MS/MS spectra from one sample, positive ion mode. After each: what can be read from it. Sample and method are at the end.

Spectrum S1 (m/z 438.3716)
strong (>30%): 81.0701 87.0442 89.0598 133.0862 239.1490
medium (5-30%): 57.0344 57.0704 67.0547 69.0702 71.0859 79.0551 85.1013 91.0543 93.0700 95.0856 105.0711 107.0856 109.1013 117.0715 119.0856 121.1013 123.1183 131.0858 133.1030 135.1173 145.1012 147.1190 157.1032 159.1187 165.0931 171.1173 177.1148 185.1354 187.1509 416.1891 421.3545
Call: By mass alone: 95.0856 C7H11+, 89.0598 C4H9O2+, 87.0442 C4H7O2+, 81.0701 C6H9+, 57.0704 C4H9+. Possible markers: 89.0598 (polyethylene glycol unit). Observed at 5.7 min.

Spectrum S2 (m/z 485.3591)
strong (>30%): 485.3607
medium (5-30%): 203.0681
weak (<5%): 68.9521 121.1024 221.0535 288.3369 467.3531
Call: Best ion formula, uncertain: C31H49O4+. A better scan would help confirm this. Observed at 6.0 min.

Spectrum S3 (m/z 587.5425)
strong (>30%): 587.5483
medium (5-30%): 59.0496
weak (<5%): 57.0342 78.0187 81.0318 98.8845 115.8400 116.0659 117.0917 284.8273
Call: By mass alone: 117.0917 C6H13O2+, 59.0496 C3H7O+, 57.0342 C3H5O+. Candidate ion formulas, none certain: C39H71O3+ (score 0.21, explains 51%). Observed at 7.1 min.

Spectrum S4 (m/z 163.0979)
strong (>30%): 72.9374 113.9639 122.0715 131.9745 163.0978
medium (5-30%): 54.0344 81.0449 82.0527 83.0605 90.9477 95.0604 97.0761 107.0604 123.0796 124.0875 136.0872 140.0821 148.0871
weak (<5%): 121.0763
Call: Precursor loses HCN to 136.0872. The ion is C8H11N4+. Observed at 7.7 min.

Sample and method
Sample origin: Mus musculus
Acquired on: Q-Exactive
Preparation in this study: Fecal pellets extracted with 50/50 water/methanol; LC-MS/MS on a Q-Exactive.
Sample: latitude and longitude as deposited: 32.84 N, 117.26 W; setting: On counter; genotype: LDLR knockout; extract: 50/50 water/methanol; treatment: room air control; material: feces; cage: 3; time: collection 2; medium: high-fat diet; dose: 8 weeks
Title: Mouse Fecal Metabolites
